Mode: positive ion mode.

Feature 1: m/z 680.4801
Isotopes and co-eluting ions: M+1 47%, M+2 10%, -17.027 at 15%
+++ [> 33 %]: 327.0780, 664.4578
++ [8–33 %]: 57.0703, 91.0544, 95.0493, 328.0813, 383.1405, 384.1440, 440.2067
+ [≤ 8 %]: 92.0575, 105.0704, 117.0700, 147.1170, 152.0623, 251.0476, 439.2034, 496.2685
Main product ions: 439.2034 C26H32O4P+, 383.1405 C22H24O4P+, 327.0780 C18H16O4P+, 95.0493 C6H7O+, 91.0544 C7H7+, 57.0703 C4H9+. Ion formula probably C42H67NO4P+. Retention 52 s. CE 53.

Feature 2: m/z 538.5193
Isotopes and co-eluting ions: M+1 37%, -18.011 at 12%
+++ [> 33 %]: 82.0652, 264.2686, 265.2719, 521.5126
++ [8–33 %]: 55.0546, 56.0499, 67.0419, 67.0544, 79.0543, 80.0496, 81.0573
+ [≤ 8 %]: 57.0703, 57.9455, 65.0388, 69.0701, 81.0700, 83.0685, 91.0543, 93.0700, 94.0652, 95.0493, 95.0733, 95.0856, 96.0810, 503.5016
Composition C34H68NO3+; not identified further. Retention 56 s. CE 53.

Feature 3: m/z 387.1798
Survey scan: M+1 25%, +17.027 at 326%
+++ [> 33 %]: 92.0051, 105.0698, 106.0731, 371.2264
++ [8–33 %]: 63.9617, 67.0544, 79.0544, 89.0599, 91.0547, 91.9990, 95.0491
Composition C22H27O6+; not identified further. A better scan would help confirm this. Much of the strong signal is not assigned to this ion. Retention 62 s. CE 53.

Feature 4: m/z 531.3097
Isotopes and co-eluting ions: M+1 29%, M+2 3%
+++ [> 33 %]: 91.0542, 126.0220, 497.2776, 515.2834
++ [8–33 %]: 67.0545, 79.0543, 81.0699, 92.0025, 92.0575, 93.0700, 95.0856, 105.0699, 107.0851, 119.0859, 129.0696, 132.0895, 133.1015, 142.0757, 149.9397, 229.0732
No confident formula. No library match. Retention 66 s. CE 53.

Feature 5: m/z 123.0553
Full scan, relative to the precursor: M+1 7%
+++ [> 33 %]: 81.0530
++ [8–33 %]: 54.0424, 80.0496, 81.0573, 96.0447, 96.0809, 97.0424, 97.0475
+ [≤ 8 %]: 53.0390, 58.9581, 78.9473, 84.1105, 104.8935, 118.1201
Precursor loses HCN to 96.0447, HNCO to 80.0496. Composition C6H7N2O+; not identified further. Much of the strong signal is not assigned to this ion. Retention 73 s. CE 53.

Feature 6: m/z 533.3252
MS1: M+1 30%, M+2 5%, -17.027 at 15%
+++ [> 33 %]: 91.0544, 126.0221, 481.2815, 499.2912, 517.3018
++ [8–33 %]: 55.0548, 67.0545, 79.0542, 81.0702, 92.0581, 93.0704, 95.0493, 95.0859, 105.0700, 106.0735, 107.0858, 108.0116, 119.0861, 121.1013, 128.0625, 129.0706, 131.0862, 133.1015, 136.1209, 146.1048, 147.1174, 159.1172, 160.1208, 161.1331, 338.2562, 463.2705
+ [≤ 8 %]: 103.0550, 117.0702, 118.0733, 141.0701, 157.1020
Ion formula probably C26H49N2O7S+. Retention 76 s. CE 53.

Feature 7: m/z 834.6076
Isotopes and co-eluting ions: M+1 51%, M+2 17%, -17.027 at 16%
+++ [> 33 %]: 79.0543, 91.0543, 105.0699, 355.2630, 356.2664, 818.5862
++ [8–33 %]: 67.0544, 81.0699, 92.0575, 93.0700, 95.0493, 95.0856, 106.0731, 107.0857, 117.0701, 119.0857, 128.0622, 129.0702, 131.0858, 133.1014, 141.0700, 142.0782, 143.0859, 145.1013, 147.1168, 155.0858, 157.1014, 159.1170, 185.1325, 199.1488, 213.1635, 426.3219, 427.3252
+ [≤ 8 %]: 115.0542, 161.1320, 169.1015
Ion formula probably C48H84NO10+. Class: Steroids and steroid derivatives. Another ion of the same compound would help confirm this. Retention 93 s. CE 53.

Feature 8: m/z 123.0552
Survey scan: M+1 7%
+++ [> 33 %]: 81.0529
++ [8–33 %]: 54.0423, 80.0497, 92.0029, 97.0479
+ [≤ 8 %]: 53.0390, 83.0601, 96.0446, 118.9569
Precursor loses HNCO to 80.0497. Composition C6H7N2O+; not identified further. Much of the strong signal is not assigned to this ion. Retention 95 s. CE 53.

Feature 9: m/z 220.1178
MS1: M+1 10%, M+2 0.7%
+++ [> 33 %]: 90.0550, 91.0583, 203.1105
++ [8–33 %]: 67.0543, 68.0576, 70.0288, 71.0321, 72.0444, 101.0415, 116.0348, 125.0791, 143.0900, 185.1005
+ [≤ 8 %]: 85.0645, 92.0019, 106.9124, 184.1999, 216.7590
Likely pantothenic acid, CC(C)(CO)C(O)C(=O)NCCC(=O)O (C9H17NO5, [M+H]+). Much of the strong signal is not assigned to this ion. Retention 102 s. CE 53.

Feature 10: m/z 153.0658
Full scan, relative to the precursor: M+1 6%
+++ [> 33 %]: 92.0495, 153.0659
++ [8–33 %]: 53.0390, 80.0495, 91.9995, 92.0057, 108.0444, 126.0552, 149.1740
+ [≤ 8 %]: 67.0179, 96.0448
Precursor loses HCN to 126.0552, CH3NO to 108.0444. Fragment formulas: 108.0444 C6H6NO+, 92.0495 C6H6N+. Likely N1-Methyl-4-pyridone-3-carboxamide, Cn1ccc(=O)c(C(N)=O)c1 (C7H8N2O2, [M+H]+). Class: Pyridines and derivatives. Retention 103 s. CE 53.
Chance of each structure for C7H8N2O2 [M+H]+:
  N1-Methyl-4-pyridone-3-carboxamide, Cn1ccc(=O)c(C(N)=O)c1: 0.74
  N1-Methyl-2-pyridone-5-carboxamide, Cn1cc(C(N)=O)ccc1=O: 0.19
  not listed: 0.07

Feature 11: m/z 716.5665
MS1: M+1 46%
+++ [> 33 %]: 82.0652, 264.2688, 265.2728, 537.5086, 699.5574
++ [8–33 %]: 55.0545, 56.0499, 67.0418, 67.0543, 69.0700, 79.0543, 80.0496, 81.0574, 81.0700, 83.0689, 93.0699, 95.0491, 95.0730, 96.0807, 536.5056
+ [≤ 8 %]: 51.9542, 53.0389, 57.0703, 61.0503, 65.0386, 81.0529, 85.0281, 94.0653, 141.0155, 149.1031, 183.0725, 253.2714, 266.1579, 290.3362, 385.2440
Assigned ions: 264.2688 C18H34N+, 82.0652 C5H8N+. Ion formula probably C40H78NO9+. Class: Sphingolipids. Retention 106 s. CE 53.

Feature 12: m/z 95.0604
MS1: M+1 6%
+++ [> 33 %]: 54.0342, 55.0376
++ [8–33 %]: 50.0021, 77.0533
Precursor loses C2H7N to 50.0021. Composition C5H7N2+; not identified further. Retention 109 s. CE 53.

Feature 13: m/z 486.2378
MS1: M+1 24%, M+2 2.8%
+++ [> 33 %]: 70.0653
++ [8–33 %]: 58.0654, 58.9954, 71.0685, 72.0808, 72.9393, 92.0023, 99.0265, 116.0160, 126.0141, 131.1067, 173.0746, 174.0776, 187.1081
No confident formula. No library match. Retention 112 s. CE 53.

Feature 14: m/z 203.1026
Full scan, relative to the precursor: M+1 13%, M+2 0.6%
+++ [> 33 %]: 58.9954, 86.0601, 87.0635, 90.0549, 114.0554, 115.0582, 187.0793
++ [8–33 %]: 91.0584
Ion formula probably C8H15N2O4+. Much of the strong signal is not assigned to this ion. Retention 113 s. CE 53.

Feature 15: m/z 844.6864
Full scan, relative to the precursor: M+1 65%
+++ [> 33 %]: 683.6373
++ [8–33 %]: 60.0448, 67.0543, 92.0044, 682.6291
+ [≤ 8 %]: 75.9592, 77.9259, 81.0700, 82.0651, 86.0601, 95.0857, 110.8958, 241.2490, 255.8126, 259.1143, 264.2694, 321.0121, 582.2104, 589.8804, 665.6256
Ion formula probably C48H94NO10+. Retention 123 s. CE 53.

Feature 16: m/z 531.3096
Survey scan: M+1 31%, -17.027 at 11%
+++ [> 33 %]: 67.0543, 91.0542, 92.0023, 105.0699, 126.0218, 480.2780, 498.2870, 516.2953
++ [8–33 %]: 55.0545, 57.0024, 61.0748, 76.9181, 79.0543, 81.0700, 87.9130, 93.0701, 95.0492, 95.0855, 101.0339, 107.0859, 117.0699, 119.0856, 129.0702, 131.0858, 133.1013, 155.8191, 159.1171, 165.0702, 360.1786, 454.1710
No confident formula. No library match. Retention 126 s. CE 53.

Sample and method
MS platform: Thermo Q Exactive Orbitrap
Study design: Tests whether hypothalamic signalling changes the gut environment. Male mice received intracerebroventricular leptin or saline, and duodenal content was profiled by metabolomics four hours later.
Sample: run type: pooled QC; chromatography: HILIC; Merck SeQuant ZIC-HILIC (150 x 2.1 mm, 5 µm); material: Duodenum; sample source: Quality Control
Project: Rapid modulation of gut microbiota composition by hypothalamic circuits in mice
